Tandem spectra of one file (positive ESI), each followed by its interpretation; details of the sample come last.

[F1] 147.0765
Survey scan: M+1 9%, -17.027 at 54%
130.050 | 35 C5H8NO3+ loss of NH3
84.045 | 100 C4H6NO+ loss of CH5NO2
-> Likely formula C5H10N2O3 ([M+H]+, ion C5H11N2O3+). RT = 667 s Energy setting: 20.
Structure candidates for C5H10N2O3 [M+H]+, most likely first: Glutamine, NC(=O)CCC(N)C(=O)O: 0.44; other: 0.56

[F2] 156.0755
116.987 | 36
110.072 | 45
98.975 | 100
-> Composition C6H10N3O2+; not identified further. Some main peaks are unassigned, so the spectrum may be mixed. RT = 668 s Energy setting: 20.

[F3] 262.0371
136.076 | 64 C8H10NO+
98.976 | 100 H3O4S+
-> Tentatively tyrosine O-sulfate, NC(Cc1ccc(OS(=O)(=O)O)cc1)C(=O)O (C9H11NO6S, [M+H]+). Class: Carboxylic acids and derivatives. This scan alone may not settle the call. RT = 668 s Energy setting: 20.
Structure candidates for C9H11NO6S [M+H]+, most likely first: tyrosine O-sulfate, NC(Cc1ccc(OS(=O)(=O)O)cc1)C(=O)O: 0.58; other: 0.42

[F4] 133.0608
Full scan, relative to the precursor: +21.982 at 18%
76.039 | 100 C2H6NO2+ loss of C2H3NO
74.024 | 78 C2H4NO2+ loss of C2H5NO
-> Likely formula C4H8N2O3 ([M+H]+, ion C4H9N2O3+). RT = 668 s Energy setting: 20.

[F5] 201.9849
120.011 | 61 C3H6NO2S+ loss of H2O3S
119.019 | 72
98.976 | 66 H3O4S+
85.028 | 63
74.006 | 100 C2H4NS+
-> Tentatively Cysteine-S-sulfate, NC(CSS(=O)(=O)O)C(=O)O (C3H7NO5S2, [M+H]+). RT = 694 s Energy setting: 20.
Structure candidates for C3H7NO5S2 [M+H]+, most likely first: Cysteine-S-sulfate, NC(CSS(=O)(=O)O)C(=O)O: 0.68; other: 0.32

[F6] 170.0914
170.092 | 31 precursor
124.087 | 100 C6H10N3+ loss of CH2O2
109.076 | 16 C6H9N2+ loss of CH3NO2
96.068 | 28
83.061 | 24 C4H7N2+ loss of C3H5NO2
-> [M+H]+ of C7H11N3O2, probably 1-Methyl-L-histidine, Cn1cnc(CC(N)C(=O)O)c1. Class: Carboxylic acids and derivatives. RT = 696 s Energy setting: 20.
Structure candidates for C7H11N3O2 [M+H]+, most likely first: 1-Methyl-L-histidine, Cn1cnc(CC(N)C(=O)O)c1: 0.73; 3-methylhistidine, Cn1cncc1CC(N)C(=O)O: 0.04; 2-amino-3-(2-methyl-1H-imidazol-5-yl)propanoic acid, Cc1ncc(CC(N)C(=O)O)[nH]1: 0.03; other: 0.20

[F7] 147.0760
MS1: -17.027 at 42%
130.049 | 37 C5H8NO3+ loss of NH3
84.044 | 100 C4H6NO+ loss of CH5NO2
-> Likely formula C5H10N2O3 ([M+H]+, ion C5H11N2O3+). RT = 710 s Energy setting: 20.
Structure candidates for C5H10N2O3 [M+H]+, most likely first: Glutamine, NC(=O)CCC(N)C(=O)O: 0.44; other: 0.56

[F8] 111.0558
111.056 | 91 precursor
83.060 | 100 C4H7N2+ loss of CO
82.053 | 99
-> [M+H]+ of C5H6N2O, probably Imidazole-4-acetaldehyde, O=CCc1c[nH]cn1. Class: Azoles. RT = 718 s Energy setting: 20.
Structure candidates for C5H6N2O [M+H]+, most likely first: Imidazole-4-acetaldehyde, O=CCc1c[nH]cn1: 0.74; other: 0.26

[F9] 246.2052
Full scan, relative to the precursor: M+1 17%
246.206 | 100 precursor
228.193 | 21 C13H26NO2+ loss of H2O
88.076 | 19 C4H10NO+
-> Composition C13H28NO3+; not identified further. RT = 723 s Energy setting: 20.
Structure candidates for C13H27NO3 [M+H]+, most likely first: N,N-bis(2-hydroxyethyl)nonanamide, CCCCCCCCC(=O)N(CCO)CCO: 0.12; other: 0.88

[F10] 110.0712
110.072 | 82 precursor
83.060 | 100 C4H7N2+ loss of HCN
82.053 | 97
-> Likely formula C5H7N3 ([M+H]+, ion C5H8N3+). This scan alone may not settle the call. RT = 723 s Energy setting: 20.

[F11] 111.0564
83.060 | 100 C4H7N2+ loss of CO
82.052 | 46
-> [M+H]+ of C5H6N2O, probably Imidazole-4-acetaldehyde, O=CCc1c[nH]cn1. Class: Azoles. RT = 728 s Energy setting: 20.
Structure candidates for C5H6N2O [M+H]+, most likely first: Imidazole-4-acetaldehyde, O=CCc1c[nH]cn1: 0.74; other: 0.26

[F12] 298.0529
298.055 | 81 precursor
177.033 | 100 C5H9N2O3S+
130.050 | 100 C5H8NO3+
-> Likely Cystinylglycine, NC(CSSCC(N)C(=O)NCC(=O)O)C(=O)O or a close isomer (C8H15N3O5S2, [M+H]+). Class: Carboxylic acids and derivatives. This scan alone may not settle the call. RT = 731 s Energy setting: 20.
Structure candidates for C8H15N3O5S2 [M+H]+, most likely first: Cystinylglycine, NC(CSSCC(N)C(=O)NCC(=O)O)C(=O)O: 0.75; NCC(=O)NC(CSSCC(N)C(=O)O)C(=O)O: 0.08; other: 0.17

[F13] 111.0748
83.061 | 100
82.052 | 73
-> Likely formula C5H7N3 ([M+H]+, ion C5H8N3+). What was isolated is the M+1 isotope of that ion. The spectrum may be mixed. RT = 733 s Energy setting: 20.

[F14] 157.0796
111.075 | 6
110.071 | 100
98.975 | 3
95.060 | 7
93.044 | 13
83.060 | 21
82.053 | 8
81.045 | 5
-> [M+H]+ of C6H9N3O2, probably histidine, NC(Cc1c[nH]cn1)C(=O)O. Class: Carboxylic acids and derivatives. What was isolated is the M+1 isotope of that ion. RT = 738 s Energy setting: 20.

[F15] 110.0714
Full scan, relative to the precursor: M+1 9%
110.071 | 49 precursor
83.060 | 71 C4H7N2+ loss of HCN
82.053 | 100
-> Tentative composition C5H8N3+. Possibly formed in the source. RT = 739 s Energy setting: 20.

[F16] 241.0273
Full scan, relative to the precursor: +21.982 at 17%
151.983 | 65 C3H6NO2S2+ loss of C3H7NO2
120.012 | 100 C3H6NO2S+
74.023 | 63 C2H4NO2+
-> Cystine, NC(CSSCC(N)C(=O)O)C(=O)O; C6H12N2O4S2, [M+H]+. No standard was run. Class: Carboxylic acids and derivatives. RT = 741 s Energy setting: 20.
Structure candidates for C6H12N2O4S2 [M+H]+, most likely first: Cystine, NC(CSSCC(N)C(=O)O)C(=O)O: 0.93; other: 0.07

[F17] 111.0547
111.054 | 72 precursor
93.045 | 44 C5H5N2+ loss of H2O
83.060 | 100 C4H7N2+ loss of CO
82.054 | 94
-> Tentatively Imidazole-4-acetaldehyde, O=CCc1c[nH]cn1 (C5H6N2O, [M+H]+). Class: Azoles. RT = 745 s Energy setting: 20.
Structure candidates for C5H6N2O [M+H]+, most likely first: Imidazole-4-acetaldehyde, O=CCc1c[nH]cn1: 0.58; other: 0.42

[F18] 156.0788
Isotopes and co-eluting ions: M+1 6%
156.077 | 10 precursor
111.075 | 6
111.056 | 2
110.071 | 100 C5H8N3+ loss of CH2O2
95.061 | 10 C5H7N2+ loss of CH3NO2
93.045 | 14 C5H5N2+ loss of CH5NO2
83.060 | 23 C4H7N2+ loss of C2H3NO2
82.053 | 9
81.045 | 3
-> Tentatively histidine, NC(Cc1c[nH]cn1)C(=O)O or a related isomer (C6H9N3O2, [M+H]+). Class: Carboxylic acids and derivatives. RT = 747 s Energy setting: 20.
Structure candidates for C6H9N3O2 [M+H]+, most likely first: histidine, NC(Cc1c[nH]cn1)C(=O)O: 0.30; 3-Imidazolyl-alanine, NC(Cc1ncc[nH]1)C(=O)O: 0.04; other: 0.66

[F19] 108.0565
83.061 | 100
82.053 | 82
81.045 | 67 C4H5N2+ loss of HCN
-> Composition C5H6N3+; not identified further. This scan alone may not settle the call. RT = 761 s Energy setting: 20.

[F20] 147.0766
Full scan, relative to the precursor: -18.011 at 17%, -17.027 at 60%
130.049 | 54 C5H8NO3+ loss of NH3
84.044 | 100 C4H6NO+ loss of CH5NO2
-> Likely formula C5H10N2O3 ([M+H]+, ion C5H11N2O3+). RT = 763 s Energy setting: 20.
Structure candidates for C5H10N2O3 [M+H]+, most likely first: Glutamine, NC(=O)CCC(N)C(=O)O: 0.44; other: 0.56

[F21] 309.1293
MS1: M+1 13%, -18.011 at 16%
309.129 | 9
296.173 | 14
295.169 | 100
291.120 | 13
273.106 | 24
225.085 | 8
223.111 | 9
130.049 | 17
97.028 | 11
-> Composition C11H21N2O8+; not identified further. This scan alone may not settle the call. Some main peaks are unassigned, so the spectrum may be mixed. RT = 765 s Energy setting: 20.

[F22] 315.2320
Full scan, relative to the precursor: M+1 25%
315.231 | 100 precursor
313.217 | 18
299.200 | 10 C20H27O2+ loss of CH4
259.169 | 10 C17H23O2+ loss of C4H8
193.123 | 31 C12H17O2+
135.117 | 14 C10H15+
93.071 | 12 C7H9+
81.070 | 10 C6H9+
-> Tentatively Cannabidiol, C=C(C)C1CCC(C)=CC1c1c(O)cc(CCCCC)cc1O or a related isomer (C21H30O2, [M+H]+). This scan alone may not settle the call. RT = 766 s Energy setting: 20.
Structure candidates for C21H30O2 [M+H]+, most likely first: delta-8-tetrahydrocannabinol, CCCCCc1cc(O)c2c(c1)OC(C)(C)C1CC=C(C)CC21: 0.15; Cannabidiol, C=C(C)C1CCC(C)=CC1c1c(O)cc(CCCCC)cc1O: 0.15; Abnormal cannabidiol, C=C(C)C1CCC(C)=CC1c1c(O)cc(O)cc1CCCCC: 0.04; other: 0.66

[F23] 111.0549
111.055 | 81 precursor
83.060 | 76 C4H7N2+ loss of CO
82.053 | 100
-> [M+H]+ of C5H6N2O, probably Imidazole-4-acetaldehyde, O=CCc1c[nH]cn1. Class: Azoles. RT = 767 s Energy setting: 20.
Structure candidates for C5H6N2O [M+H]+, most likely first: Imidazole-4-acetaldehyde, O=CCc1c[nH]cn1: 0.74; other: 0.26

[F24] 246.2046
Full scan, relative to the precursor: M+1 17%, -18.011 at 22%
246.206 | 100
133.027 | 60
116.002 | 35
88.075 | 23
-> Tentative composition C13H28NO3+. This scan alone may not settle the call. RT = 767 s Energy setting: 20.

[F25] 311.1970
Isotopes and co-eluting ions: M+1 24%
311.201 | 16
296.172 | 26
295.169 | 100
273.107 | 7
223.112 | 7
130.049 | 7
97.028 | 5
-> Unassigned. RT = 770 s Energy setting: 20.

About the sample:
Organism: Homo sapiens
Acquired on: Bruker Impact II QqTOF
Preparation in this study: Serum extracted with methanol and methyl tert-butyl ether, polar phase reconstituted in acetonitrile/water; HILIC (SeQuant ZIC-pHILIC) LC-MS/MS on Bruker Impact II QqTOF, data-dependent acquisition, positive mode.
Sample: clinical group: compensated NAFLD-related cirrhosis; method: HILIC; SeQuant ZIC-pHILIC Column; Bruker Impact II QqTOF; material: serum; chromatography: HILIC; SeQuant ZIC-pHILIC Column
Dataset: Cirrhosis-related metabolomics study
